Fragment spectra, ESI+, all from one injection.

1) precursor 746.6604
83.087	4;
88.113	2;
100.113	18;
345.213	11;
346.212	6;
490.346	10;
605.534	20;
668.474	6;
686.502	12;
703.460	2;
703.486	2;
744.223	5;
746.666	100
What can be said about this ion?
Small ions: 100.113 C6H14N+, 83.087 C6H11+. RT 8.3 min.

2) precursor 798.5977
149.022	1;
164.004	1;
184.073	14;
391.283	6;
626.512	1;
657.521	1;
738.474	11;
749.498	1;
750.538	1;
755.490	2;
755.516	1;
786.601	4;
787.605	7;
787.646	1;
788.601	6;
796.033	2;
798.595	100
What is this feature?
Tentative composition C45H85NO8P+. RT 6.8 min.

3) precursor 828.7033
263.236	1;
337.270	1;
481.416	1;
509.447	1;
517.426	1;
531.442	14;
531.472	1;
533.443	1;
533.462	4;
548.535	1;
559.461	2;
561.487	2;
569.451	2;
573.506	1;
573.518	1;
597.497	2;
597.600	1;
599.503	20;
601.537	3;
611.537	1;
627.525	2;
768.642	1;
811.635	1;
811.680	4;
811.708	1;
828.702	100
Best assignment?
Tentative composition C52H94NO6+. Likely class: Glycerolipids. Estimated probability 0.86. RT 9.7 min.
Annotated peaks: m/z 828.702 C52H94NO6+ (precursor); m/z 811.680 C52H91O6+; m/z 627.525 C40H69NO4+•; m/z 611.537 C41H71O3+; m/z 601.537 C36H73O6+; m/z 599.503 C39H67O4+; m/z 597.600 C42H77O+; m/z 573.506 C34H69O6+; m/z 561.487 C36H65O4+; m/z 559.461 C35H61NO4+•; m/z 531.442 C34H59O4+

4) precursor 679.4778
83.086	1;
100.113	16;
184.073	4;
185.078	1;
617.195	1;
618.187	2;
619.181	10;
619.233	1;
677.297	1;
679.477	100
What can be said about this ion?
Small ions: 100.113 C6H14N+, 83.086 C6H11+. RT 3.4 min.

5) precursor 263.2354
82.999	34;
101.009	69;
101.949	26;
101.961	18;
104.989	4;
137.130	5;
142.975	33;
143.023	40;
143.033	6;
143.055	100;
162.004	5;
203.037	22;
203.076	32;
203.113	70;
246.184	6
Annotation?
Tentative composition C18H31O+. Another ion of the same compound would help confirm this. Some main peaks are unassigned, so the spectrum may be mixed. RT 2.2 min.

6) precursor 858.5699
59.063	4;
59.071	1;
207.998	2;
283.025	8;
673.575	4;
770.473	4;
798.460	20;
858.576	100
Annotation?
Tentative composition C50H76N5O7+. Another ion of the same compound would help confirm this. RT 5.4 min.

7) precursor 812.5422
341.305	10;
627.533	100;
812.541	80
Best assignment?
Tentative composition C44H79NO10P+. Likely class: Glycerophospholipids. Estimated probability 0.90. RT 6.0 min.
Annotated peaks: m/z 812.541 C44H79NO10P+ (precursor); m/z 627.533 C41H71O4+; m/z 341.305 C21H41O3+

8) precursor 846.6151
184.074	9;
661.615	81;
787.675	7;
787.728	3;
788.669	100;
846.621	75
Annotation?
Ion formula C46H89NO10P+; adduct and structure open. RT 7.6 min.

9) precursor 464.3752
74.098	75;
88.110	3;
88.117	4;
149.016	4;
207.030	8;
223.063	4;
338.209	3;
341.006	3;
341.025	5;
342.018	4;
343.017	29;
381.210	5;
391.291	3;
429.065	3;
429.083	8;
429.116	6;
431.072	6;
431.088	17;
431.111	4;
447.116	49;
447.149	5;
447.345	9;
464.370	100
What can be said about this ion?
Tentative composition C28H50NO4+. The call may need more than this one scan. RT 8.0 min.

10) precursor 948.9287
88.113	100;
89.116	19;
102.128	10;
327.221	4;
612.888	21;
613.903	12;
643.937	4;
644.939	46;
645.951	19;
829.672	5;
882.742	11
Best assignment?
Small ions: 102.128 C6H16N+, 88.113 C5H14N+. RT 10.7 min.

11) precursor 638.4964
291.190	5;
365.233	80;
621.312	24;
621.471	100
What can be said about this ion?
Neutral losses: NH3 to 621.471. Formula candidates: C37H68NO7+ 0.69. Top candidate: [M+NH4]+ of C37H64O7. Assuming C37H68NO7+: fragment formulas: 621.471 C37H65O7+, 365.233 C21H33O5+. RT 5.9 min.

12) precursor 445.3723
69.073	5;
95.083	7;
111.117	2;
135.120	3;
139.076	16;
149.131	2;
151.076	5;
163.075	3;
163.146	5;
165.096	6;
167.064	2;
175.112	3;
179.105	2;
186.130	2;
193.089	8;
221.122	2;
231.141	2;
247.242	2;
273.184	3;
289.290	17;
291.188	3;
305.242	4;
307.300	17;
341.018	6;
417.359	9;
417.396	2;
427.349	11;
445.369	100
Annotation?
Small ions: 139.076 C8H11O2+, 111.117 C8H15+. RT 6.8 min.

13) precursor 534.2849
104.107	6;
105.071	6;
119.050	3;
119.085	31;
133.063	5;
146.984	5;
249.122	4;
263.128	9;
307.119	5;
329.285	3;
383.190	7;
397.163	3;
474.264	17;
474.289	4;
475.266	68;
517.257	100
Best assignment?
Neutral losses: NH3 to 517.257, C2H4O2 to 474.264. Small ions: 119.085 C9H11+, 104.107 C5H14NO+. RT 1.9 min.

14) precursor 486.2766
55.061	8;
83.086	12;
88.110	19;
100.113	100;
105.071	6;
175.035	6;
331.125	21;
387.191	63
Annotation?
Small ions: 105.071 C8H9+, 100.113 C6H14N+, 83.086 C6H11+. RT 0.8 min.

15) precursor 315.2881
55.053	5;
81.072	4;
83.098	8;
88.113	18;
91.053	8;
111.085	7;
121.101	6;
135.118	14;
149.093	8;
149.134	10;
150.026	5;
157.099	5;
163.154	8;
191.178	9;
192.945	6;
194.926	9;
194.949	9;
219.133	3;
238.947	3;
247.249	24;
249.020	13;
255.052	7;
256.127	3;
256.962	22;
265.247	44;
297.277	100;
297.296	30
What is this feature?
Neutral losses: H2O to 297.277. Small ions: 88.113 C5H14N+, 55.053 C4H7+. RT 2.5 min.

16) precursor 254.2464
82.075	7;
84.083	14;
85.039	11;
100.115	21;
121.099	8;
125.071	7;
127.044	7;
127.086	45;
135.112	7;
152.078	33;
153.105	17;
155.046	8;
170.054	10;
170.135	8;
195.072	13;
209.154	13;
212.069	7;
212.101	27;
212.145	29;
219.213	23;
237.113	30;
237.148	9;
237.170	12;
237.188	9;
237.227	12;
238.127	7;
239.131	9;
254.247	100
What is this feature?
Unassigned. RT 1.9 min.

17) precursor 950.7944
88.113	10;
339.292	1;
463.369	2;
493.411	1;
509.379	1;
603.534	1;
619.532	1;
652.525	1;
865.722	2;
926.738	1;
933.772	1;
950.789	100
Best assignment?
Tentative composition C61H106NO6+. The selected precursor is its M+2 isotope peak. Estimated probability 0.57. RT 10.1 min.

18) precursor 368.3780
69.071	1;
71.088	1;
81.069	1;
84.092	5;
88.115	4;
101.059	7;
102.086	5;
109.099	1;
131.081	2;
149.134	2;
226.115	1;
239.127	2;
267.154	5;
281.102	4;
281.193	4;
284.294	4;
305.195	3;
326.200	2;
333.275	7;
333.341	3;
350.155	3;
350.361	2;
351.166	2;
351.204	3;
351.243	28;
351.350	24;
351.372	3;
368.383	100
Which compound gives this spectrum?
Neutral losses: H2O + NH3 to 333.341. Small ions: 131.081 C5H11N2O2+. RT 5.4 min.

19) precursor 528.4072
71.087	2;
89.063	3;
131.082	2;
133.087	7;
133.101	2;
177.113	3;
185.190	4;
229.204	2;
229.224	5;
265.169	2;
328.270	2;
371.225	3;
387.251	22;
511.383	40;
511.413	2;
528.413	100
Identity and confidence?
Tentative composition C26H58NO9+. This scan alone may not settle the call. Estimated probability 0.69. RT 1.1 min.
Annotated peaks: m/z 528.413 C26H58NO9+ (precursor); m/z 511.383 C26H55O9+; m/z 185.190 C12H25O+; m/z 177.113 C8H17O4+; m/z 133.101 C10H13+; m/z 133.087 C6H13O3+
Ranked candidates for C26H54O9 [M+NH4]+: 0.35 CCCCCCCCCCOCCOCCOCCOCCOCCOCCOCCOCCO; 0.65 not listed

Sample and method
Organism: Homo sapiens
Sample metadata: material: plasma
Project: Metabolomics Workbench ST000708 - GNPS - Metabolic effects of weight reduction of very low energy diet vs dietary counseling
